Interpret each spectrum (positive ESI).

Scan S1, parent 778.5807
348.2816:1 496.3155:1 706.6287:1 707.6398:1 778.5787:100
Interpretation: Best ion formula, uncertain: C43H81NNaO9+. This scan alone may not settle the call. It comes off at 558 s.

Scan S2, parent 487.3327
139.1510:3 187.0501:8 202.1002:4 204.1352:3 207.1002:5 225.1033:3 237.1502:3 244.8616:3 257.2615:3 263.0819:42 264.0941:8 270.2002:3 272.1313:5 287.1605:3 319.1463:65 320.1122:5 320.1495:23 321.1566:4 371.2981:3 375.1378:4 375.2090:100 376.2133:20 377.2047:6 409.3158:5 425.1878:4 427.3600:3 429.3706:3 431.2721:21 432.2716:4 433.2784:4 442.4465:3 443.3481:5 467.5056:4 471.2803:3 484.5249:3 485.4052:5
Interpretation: Ion C30H48O3P+, likely [M+H]+ of C30H47O3P; structure open. This scan alone may not settle the call. Confidence 0.77. It comes off at 519 s.
Ranked candidates for C30H47O3P [M+H]+: 0.15 bis(2,4-ditert-butylphenyl) ethyl phosphite, CCOP(Oc1ccc(C(C)(C)C)cc1C(C)(C)C)Oc1ccc(C(C)(C)C)cc1C(C)(C)C | 0.85 something else
Annotated peaks: m/z 319.1463 C18H24O3P+ | m/z 375.2090 C22H32O3P+ | m/z 431.2721 C26H40O3P+

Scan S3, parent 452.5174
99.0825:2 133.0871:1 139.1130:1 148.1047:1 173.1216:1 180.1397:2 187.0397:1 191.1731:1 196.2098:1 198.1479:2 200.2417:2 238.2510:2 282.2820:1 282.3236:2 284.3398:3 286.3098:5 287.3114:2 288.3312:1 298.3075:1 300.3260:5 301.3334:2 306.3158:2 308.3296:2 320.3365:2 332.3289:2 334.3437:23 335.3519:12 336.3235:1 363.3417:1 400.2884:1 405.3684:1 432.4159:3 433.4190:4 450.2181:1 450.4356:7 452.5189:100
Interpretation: Best ion formula, uncertain: C31H66N+. This scan alone may not settle the call. It comes off at 526 s.

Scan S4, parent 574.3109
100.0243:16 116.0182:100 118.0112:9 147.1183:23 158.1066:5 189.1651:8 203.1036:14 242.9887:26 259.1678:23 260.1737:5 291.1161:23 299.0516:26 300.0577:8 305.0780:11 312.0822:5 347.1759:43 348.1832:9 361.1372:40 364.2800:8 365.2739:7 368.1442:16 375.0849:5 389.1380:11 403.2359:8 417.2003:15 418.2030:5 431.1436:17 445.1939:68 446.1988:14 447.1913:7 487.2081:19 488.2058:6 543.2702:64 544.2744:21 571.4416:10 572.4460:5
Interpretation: Mass differences fit CH5N to 543.2702. Small ions: 147.1183 C11H15+. No formula scored well. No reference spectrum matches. It comes off at 493 s.

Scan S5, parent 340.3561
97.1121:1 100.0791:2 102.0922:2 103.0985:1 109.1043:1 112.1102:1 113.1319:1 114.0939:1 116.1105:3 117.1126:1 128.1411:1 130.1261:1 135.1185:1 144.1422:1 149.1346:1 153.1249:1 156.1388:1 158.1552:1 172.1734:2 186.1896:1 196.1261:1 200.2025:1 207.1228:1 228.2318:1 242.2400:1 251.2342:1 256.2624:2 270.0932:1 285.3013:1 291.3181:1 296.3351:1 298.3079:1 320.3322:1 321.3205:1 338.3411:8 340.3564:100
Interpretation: Best ion formula, uncertain: C22H46NO+. It comes off at 536 s.

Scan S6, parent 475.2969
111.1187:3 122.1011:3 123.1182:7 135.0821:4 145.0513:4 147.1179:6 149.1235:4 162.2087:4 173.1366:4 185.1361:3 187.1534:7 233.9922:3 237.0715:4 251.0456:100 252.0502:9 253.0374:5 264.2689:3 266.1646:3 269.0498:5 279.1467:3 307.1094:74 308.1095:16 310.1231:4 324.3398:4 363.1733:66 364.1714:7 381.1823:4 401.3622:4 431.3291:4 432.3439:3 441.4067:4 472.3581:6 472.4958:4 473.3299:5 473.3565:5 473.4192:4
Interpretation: Ion C28H44O4P+, likely [M+H]+ of C28H43O4P; structure open. This scan alone may not settle the call. Confidence 0.74. It comes off at 542 s.
Ranked candidates for C28H43O4P [M+H]+: 0.21 CC(C)(C)CC(C)(C)c1ccc(OP(=O)(O)Oc2ccc(C(C)(C)CC(C)(C)C)cc2)cc1 | 0.13 bis(4-tert-butylphenyl) 2-ethylhexyl phosphate, CCCCC(CC)COP(=O)(Oc1ccc(C(C)(C)C)cc1)Oc1ccc(C(C)(C)C)cc1 | 0.06 bis(2,4-ditert-butylphenyl) hydrogen phosphate, CC(C)(C)c1ccc(OP(=O)(O)Oc2ccc(C(C)(C)C)cc2C(C)(C)C)c(C(C)(C)C)c1 | 0.03 bis(4-octylphenyl) hydrogen phosphate, CCCCCCCCc1ccc(OP(=O)(O)Oc2ccc(CCCCCCCC)cc2)cc1 | 0.03 2-hexyldecyl diphenyl phosphate, CCCCCCCCC(CCCCCC)COP(=O)(Oc1ccccc1)Oc1ccccc1 | 0.54 something else
Annotated peaks: m/z 123.1182 C9H15+ | m/z 147.1179 C11H15+ | m/z 307.1094 C16H20O4P+ | m/z 363.1733 C20H28O4P+

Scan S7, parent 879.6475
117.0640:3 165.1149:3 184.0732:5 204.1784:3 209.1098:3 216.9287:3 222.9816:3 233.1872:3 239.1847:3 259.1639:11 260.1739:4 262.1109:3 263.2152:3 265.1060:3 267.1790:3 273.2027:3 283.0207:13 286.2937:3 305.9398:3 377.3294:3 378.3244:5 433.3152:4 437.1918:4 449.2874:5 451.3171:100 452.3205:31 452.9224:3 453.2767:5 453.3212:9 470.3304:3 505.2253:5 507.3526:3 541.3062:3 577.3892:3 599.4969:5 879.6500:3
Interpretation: Best ion formula, uncertain: C56H88NaO6+. Another ion of the same compound would help confirm this. Confidence 0.65. It comes off at 489 s.
Annotated peaks: m/z 283.0207 C13H8NaO6+ | m/z 451.3171 C28H44NaO3+ | m/z 453.2767 C30H38NaO2+ | m/z 879.6500 precursor

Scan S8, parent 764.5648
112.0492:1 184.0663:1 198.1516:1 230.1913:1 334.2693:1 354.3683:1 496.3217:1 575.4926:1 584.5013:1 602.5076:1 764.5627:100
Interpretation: Best ion formula, uncertain: C42H79NNaO9+. Confidence 0.69. It comes off at 543 s.
Annotated peaks: m/z 230.1913 C16H24N+ | m/z 584.5013 C36H67NNaO3+ | m/z 764.5627 precursor

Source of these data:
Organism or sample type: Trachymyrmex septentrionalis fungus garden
Mass spectrometer: maXis
Study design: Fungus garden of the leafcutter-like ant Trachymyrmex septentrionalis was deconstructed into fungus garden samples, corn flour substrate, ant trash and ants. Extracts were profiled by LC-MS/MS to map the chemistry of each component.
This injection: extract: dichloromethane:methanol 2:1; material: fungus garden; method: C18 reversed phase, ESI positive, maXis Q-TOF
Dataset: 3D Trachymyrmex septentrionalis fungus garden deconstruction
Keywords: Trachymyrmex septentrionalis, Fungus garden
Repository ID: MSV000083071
